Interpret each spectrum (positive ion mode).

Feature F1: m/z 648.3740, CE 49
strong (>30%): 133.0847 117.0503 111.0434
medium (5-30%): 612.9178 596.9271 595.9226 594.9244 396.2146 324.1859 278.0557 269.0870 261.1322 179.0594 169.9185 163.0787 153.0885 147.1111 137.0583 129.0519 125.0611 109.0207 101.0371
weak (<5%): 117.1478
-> Fragments with one fitting formula: 147.1111 C6H15N2O2+, 111.0434 C6H7O2+, 101.0371 C8H5+. Formula: undetermined. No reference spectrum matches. RT 455 s.

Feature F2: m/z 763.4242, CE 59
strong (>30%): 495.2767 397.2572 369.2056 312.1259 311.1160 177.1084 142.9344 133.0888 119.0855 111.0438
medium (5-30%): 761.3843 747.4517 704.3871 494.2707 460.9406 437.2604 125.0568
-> Fragments with one fitting formula: 119.0855 C9H11+, 111.0438 C6H7O2+. Formula: undetermined. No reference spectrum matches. RT 460 s.

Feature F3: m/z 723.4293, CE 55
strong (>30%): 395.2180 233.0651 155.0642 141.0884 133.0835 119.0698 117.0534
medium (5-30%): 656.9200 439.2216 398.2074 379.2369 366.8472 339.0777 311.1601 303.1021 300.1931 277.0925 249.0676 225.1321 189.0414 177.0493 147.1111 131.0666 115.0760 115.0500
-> Fragments with one fitting formula: 147.1111 C6H15N2O2+, 119.0698 C5H11O3+, 117.0534 C5H9O3+. Formula: undetermined. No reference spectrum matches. RT 463 s.

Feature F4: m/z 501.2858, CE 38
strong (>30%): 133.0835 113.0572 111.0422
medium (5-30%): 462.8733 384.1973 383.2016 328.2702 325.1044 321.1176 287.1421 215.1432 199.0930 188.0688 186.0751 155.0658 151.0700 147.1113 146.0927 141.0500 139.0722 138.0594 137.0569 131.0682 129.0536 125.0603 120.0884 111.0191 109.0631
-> Likely multiply charged ion. Another ion of the same compound would help confirm this. (p = 0.90). RT 465 s.

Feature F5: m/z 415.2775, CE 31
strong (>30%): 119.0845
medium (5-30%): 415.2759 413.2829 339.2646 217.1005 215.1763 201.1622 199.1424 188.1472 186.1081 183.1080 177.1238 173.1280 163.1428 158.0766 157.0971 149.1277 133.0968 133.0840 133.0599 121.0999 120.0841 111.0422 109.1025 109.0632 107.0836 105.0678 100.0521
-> Best ion formula, uncertain: C24H40NaO4+. (p = 0.84) The spectrum may be mixed. RT 468 s.
Fragment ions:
- 109.0632 C7H9O+
- 111.0422 C6H7O2+
- 119.0845 C9H11+
- 121.0999 C9H13+
- 177.1238 C10H18NaO+
- 201.1622 C15H21+
- 415.2759 C24H40NaO4+ precursor

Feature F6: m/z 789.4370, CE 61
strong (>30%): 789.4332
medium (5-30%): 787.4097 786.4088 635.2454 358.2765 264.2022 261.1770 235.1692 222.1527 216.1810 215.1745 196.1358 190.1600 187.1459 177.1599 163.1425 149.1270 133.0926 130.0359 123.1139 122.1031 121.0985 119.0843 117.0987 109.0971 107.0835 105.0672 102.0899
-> Fragments with one fitting formula: 163.1425 C7H19N2O2+, 149.1270 C6H17N2O2+, 119.0843 C9H11+. Formula: undetermined. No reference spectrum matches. RT 473 s.

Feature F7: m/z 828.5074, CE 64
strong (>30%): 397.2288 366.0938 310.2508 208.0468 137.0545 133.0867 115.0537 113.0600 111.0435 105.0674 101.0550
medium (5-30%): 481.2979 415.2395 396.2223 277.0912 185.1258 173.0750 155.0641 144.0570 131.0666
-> Fragments with one fitting formula: 115.0537 C9H7+, 111.0435 C6H7O2+. Formula: undetermined. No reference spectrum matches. RT 481 s.

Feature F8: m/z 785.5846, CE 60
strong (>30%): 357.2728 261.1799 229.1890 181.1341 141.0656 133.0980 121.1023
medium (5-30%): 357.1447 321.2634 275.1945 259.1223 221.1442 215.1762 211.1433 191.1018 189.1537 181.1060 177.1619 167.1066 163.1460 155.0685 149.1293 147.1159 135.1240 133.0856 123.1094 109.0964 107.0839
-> Best ion formula, uncertain: C48H81O8+. Some main peaks are unassigned, so the spectrum may be mixed. RT 481 s.

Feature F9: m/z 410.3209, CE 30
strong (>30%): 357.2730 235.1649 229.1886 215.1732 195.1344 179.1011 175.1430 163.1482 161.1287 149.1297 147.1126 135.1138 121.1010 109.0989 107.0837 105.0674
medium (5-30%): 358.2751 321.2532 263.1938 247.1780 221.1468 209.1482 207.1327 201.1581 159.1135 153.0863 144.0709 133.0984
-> Fragments with one fitting formula: 121.1010 C9H13+, 107.0837 C8H11+. Formula: undetermined. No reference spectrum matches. RT 483 s.

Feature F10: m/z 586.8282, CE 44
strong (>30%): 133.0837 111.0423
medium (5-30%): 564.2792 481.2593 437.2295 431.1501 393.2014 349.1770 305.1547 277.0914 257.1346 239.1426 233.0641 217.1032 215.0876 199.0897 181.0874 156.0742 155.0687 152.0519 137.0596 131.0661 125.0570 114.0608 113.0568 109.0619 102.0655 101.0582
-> Likely multiply charged ion. Another ion of the same compound would help confirm this. (p = 0.90). RT 494 s.

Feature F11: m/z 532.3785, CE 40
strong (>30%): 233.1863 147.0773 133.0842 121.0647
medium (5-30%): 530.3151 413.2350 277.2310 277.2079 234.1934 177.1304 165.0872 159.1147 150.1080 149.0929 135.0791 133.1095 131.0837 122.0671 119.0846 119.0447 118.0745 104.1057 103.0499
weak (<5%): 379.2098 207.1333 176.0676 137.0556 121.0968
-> Fragments with one fitting formula: 159.1147 C12H15+, 131.0837 C10H11+, 121.0647 C8H9O+, 119.0846 C9H11+, 104.1057 C5H14NO+. Formula: undetermined. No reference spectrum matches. RT 494 s.

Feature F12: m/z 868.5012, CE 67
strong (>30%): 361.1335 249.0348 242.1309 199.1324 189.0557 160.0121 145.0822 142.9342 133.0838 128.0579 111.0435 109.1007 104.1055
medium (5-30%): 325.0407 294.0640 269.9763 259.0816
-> Fragments with one fitting formula: 111.0435 C6H7O2+, 109.1007 C8H13+, 104.1055 C5H14NO+. Possible markers: 104.1055 (choline). Formula: undetermined. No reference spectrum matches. RT 497 s.

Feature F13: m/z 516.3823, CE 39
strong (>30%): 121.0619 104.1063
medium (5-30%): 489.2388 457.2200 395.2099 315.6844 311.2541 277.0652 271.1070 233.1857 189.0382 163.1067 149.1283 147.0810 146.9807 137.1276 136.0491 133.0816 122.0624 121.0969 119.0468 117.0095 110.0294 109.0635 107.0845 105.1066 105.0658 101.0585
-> Fragments with one fitting formula: 107.0845 C8H11+, 104.1063 C5H14NO+. Possible markers: 104.1063 (choline). Formula: undetermined. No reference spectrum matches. RT 497 s.

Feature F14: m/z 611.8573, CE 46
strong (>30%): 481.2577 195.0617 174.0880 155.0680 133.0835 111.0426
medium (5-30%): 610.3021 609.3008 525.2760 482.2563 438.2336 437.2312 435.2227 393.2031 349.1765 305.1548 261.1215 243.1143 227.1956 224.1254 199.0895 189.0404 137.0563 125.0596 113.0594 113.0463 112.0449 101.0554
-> Fragments with one fitting formula: 125.0596 C7H9O2+, 113.0594 C6H9O2+. Formula: undetermined. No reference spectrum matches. The spectrum may be mixed. RT 500 s.

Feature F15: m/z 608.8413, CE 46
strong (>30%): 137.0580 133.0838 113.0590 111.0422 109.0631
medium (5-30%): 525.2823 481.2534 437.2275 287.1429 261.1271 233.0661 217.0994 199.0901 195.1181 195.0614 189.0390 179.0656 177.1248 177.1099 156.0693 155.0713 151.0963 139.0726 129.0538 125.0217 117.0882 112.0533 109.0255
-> Likely multiply charged ion. Another ion of the same compound would help confirm this. (p = 0.90). RT 502 s.

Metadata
Organism: Homo sapiens
Instrument: Agilent 6550 QTOF
Sample metadata: method: RPLC positive mode; material: follicular fluid; sample source: Follicular fluid; fertility status: Control
Dataset: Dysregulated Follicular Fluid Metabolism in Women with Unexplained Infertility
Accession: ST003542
